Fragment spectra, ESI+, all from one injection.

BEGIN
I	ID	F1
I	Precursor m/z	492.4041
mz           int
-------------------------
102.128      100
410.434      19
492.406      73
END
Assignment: Best ion formula, uncertain: C30H54NO4+. A better scan would help confirm this. RT 7.9 min.

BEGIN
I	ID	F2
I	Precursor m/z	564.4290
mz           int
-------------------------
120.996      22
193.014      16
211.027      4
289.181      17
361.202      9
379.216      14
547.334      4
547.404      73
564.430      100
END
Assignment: Tentatively Propanoic acid, 3,3'-sulfonylbis-, didodecyl ester, CCCCCCCCCCCCOC(=O)CCS(=O)(=O)CCC(=O)OCCCCCCCCCCCC or a related isomer (C30H58O6S, [M+NH4]+). RT 5.9 min.
Fragment ions: 564.430 C30H62NO6S+ precursor; 547.404 C30H59O6S+ (NH3 lost); 379.216 C18H35O6S+; 211.027 C6H11O6S+; 120.996 C3H5O3S+
Chance of each structure for C30H58O6S [M+NH4]+: Propanoic acid, 3,3'-sulfonylbis-, didodecyl ester, CCCCCCCCCCCCOC(=O)CCS(=O)(=O)CCC(=O)OCCCCCCCCCCCC (0.61); something else (0.39)

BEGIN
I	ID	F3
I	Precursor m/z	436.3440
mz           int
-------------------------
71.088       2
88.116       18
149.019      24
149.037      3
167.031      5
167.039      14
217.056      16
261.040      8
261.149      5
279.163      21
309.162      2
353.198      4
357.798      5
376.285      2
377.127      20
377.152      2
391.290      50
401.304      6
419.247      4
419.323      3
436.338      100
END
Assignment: Best ion formula, uncertain: C26H46NO4+. A better scan would help confirm this. RT 7.9 min.

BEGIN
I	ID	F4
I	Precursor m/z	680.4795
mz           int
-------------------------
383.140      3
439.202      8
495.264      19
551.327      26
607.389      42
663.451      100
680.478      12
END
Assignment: [M+NH4]+ of C42H63O4P; best candidate, uncertain: Tris(2,4-di-tert-butylphenyl)phosphate, CC(C)(C)c1ccc(OP(=O)(Oc2ccc(C(C)(C)C)cc2C(C)(C)C)Oc2ccc(C(C)(C)C)cc2C(C)(C)C)c(C(C)(C)C)c1. Likely class: Organic phosphoric acids and derivatives. RT 7.6 min.
Fragment ions: 680.478 C42H67NO4P+ precursor; 663.451 C42H64O4P+ (NH3 lost); 607.389 C38H56O4P+ (C4H11N lost); 551.327 C34H48O4P+; 495.264 C30H40O4P+; 439.202 C26H32O4P+
Chance of each structure for C42H63O4P [M+NH4]+: Tris(2,4-di-tert-butylphenyl)phosphate, CC(C)(C)c1ccc(OP(=O)(Oc2ccc(C(C)(C)C)cc2C(C)(C)C)Oc2ccc(C(C)(C)C)cc2C(C)(C)C)c(C(C)(C)C)c1 (0.61); tris(3,5-ditert-butylphenyl) phosphate, CC(C)(C)c1cc(OP(=O)(Oc2cc(C(C)(C)C)cc(C(C)(C)C)c2)Oc2cc(C(C)(C)C)cc(C(C)(C)C)c2)cc(C(C)(C)C)c1 (0.04); something else (0.35)

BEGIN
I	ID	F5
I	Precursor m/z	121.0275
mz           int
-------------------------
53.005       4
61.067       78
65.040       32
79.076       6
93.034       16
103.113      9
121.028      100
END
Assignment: C7H5O2+; most likely C7H4O2 as [M+H]+. No structure assigned. RT 8.0 min.

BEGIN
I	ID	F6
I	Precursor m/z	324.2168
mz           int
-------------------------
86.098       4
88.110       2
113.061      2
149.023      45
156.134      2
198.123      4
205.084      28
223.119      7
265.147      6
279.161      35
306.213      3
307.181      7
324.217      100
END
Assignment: Best ion formula, uncertain: C18H30NO4+. A better scan would help confirm this. RT 7.9 min.
Fragment ions: 324.217 C18H30NO4+ precursor; 279.161 C16H23O4+ (C2H7N lost); 149.023 C8H5O3+; 113.061 C6H9O2+; 88.110 C5H14N+; 86.098 C5H12N+

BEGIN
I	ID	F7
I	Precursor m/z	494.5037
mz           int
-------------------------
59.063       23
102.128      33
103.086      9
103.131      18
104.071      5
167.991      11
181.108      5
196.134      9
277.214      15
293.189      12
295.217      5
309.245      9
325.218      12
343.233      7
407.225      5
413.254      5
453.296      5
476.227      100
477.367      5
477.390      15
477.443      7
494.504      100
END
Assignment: By mass alone: 104.071 C4H10NO2+, 103.086 C4H11N2O+, 102.128 C6H16N+. RT 6.6 min.

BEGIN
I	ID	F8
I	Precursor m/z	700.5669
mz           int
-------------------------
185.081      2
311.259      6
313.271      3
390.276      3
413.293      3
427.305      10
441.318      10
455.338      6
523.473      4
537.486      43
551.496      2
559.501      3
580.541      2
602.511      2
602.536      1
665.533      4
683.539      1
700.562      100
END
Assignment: Ranked ion formulas (unconfirmed): C40H79NO6P+, score 0.42. RT 6.7 min.

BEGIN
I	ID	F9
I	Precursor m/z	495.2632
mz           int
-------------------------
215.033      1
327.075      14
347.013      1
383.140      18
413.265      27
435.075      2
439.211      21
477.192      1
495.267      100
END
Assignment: Best ion formula, uncertain: C30H40O4P+. A better scan would help confirm this. RT 7.6 min.

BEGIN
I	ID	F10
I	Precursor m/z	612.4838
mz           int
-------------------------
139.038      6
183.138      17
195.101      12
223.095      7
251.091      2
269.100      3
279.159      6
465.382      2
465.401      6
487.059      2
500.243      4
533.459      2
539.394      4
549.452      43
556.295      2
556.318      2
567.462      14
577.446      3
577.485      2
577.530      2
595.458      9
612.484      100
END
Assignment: Mass differences fit NH3 to 595.458, CH3NO to 567.462. Ranked ion formulas (unconfirmed): C35H66NO7+, score 0.81. If right, neutral C35H62O7, [M+NH4]+. Under C35H66NO7+: assigned ions: 595.458 C35H63O7+, 577.446 C35H61O6+, 567.462 C34H63O6+, 549.452 C34H61O5+, 539.394 C31H55O7+, 533.459 C34H61O4+, 279.159 C16H23O4+, 269.100 C13H17O6+, 223.095 C12H15O4+, 195.101 C11H15O3+, 183.138 C11H19O2+, 139.038 C7H7O3+. RT 6.7 min.

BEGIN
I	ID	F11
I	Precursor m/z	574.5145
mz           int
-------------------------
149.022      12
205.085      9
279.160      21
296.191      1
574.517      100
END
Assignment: Ion formula C35H69NNaO3+; adduct and structure open. Another ion of the same compound would help confirm this. RT 7.1 min.

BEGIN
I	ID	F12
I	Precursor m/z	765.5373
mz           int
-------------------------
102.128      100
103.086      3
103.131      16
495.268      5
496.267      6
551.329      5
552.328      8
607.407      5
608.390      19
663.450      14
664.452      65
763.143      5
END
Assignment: Best ion formula, uncertain: C44H78O8P+. Another ion of the same compound would help confirm this. RT 7.6 min.

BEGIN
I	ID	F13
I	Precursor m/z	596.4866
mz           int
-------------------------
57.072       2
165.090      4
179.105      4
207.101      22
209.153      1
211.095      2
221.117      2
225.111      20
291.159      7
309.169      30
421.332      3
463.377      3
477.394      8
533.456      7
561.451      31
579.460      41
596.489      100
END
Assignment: Best ion formula, uncertain: C35H66NO6+. RT 6.4 min.
Fragment ions: 596.489 C35H66NO6+ precursor; 579.460 C35H63O6+ (NH3 lost); 561.451 C35H61O5+ (H2O + NH3 lost); 533.456 C34H61O4+ (CH5NO2 lost); 477.394 C30H53O4+; 463.377 C29H51O4+; 421.332 C26H45O4+; 309.169 C17H25O5+; 291.159 C17H23O4+; 225.111 C12H17O4+; 221.117 C13H17O3+; 211.095 C11H15O4+; 207.101 C12H15O3+; 179.105 C11H15O2+; 165.090 C10H13O2+

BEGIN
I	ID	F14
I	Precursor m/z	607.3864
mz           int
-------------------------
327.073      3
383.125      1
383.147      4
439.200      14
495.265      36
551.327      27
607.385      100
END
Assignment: C38H56O4P+; most likely C38H55O4P as [M+H]+. No structure assigned. RT 7.6 min.
Fragment ions: 607.385 C38H56O4P+ precursor; 551.327 C34H48O4P+ (C4H8 lost); 495.265 C30H40O4P+; 439.200 C26H32O4P+
Chance of each structure for C38H55O4P [M+H]+: CC(C)(C)c1ccc(OP(=O)(Oc2ccc(C(C)(C)C)cc2C(C)(C)C)Oc2ccc(C(C)(C)C)cc2C(C)(C)C)cc1 (in silico) (0.12); (2-tert-butylphenyl) bis(2,4-ditert-butylphenyl) phosphate, CC(C)(C)c1ccc(OP(=O)(Oc2ccccc2C(C)(C)C)Oc2ccc(C(C)(C)C)cc2C(C)(C)C)c(C(C)(C)C)c1 (0.04); CC(C)(C)CC(C)(C)c1ccc(OP(=O)(Oc2ccc(C(C)(C)C)cc2)Oc2ccc(C(C)(C)CC(C)(C)C)cc2)cc1 (in silico) (0.03); something else (0.81)

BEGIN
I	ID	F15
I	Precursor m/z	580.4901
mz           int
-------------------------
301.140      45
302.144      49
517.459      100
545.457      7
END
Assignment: Best ion formula, uncertain: C35H66NO5+. RT 7.4 min.
Fragment ions: 545.457 C35H61O4+ (H2O + NH3 lost); 517.459 C34H61O3+ (CH5NO2 lost)

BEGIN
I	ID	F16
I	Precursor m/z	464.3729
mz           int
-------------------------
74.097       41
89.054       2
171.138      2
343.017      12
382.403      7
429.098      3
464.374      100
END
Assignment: Best ion formula, uncertain: C28H50NO4+. A better scan would help confirm this. RT 7.9 min.
Fragment ions: 464.374 C28H50NO4+ precursor; 74.097 C4H12N+

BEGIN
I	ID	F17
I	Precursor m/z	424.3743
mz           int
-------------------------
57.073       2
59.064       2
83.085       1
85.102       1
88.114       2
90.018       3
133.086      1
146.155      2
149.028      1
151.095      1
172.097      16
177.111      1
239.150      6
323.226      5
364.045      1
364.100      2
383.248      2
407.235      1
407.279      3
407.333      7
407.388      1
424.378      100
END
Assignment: Best ion formula, uncertain: C26H50NO3+. A better scan would help confirm this. RT 5.9 min.

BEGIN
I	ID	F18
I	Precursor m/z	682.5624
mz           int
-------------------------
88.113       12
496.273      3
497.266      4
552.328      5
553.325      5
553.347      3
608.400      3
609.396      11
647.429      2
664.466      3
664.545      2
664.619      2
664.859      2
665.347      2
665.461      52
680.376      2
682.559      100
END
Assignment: Best ion formula, uncertain: C40H76NO7+. A better scan would help confirm this. RT 6.3 min.

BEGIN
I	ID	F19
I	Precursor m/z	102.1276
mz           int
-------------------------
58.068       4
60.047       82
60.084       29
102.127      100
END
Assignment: Best ion formula, uncertain: C6H16N+. RT 8.0 min.

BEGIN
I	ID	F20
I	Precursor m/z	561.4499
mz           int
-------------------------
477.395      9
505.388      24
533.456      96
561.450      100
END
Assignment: Mass differences fit CO to 533.456, C4H8 to 505.388. RT 7.2 min.

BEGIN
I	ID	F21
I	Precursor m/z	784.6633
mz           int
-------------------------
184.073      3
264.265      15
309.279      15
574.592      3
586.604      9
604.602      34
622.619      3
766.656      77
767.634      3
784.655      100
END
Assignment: Mass differences fit H2O to 766.656, C6H12O6 to 604.602. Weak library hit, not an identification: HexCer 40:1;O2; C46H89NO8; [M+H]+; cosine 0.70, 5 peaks. RT 7.9 min.

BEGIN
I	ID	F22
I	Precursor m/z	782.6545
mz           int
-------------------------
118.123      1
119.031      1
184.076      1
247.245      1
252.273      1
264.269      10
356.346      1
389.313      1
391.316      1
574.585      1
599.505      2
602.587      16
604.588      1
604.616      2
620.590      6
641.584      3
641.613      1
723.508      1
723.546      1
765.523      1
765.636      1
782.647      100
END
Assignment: A weak lead: HexCer 40:2;O2, C46H87NO8, [M+H]+. RT 7.7 min.
Fragment ions: 782.647 C46H88NO8+ precursor; 641.613 C40H81O5+; 641.584 C43H77O3+; 602.587 C40H76NO2+; 264.269 C18H34N+; 184.076 C12H10NO+; 118.123 C6H16NO+

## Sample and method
Organism: Mus musculus
This injection: time: 24 weeks of age; strain: C57BL/6; treatment: high-fat diet; material: dorsal root ganglia
Dataset: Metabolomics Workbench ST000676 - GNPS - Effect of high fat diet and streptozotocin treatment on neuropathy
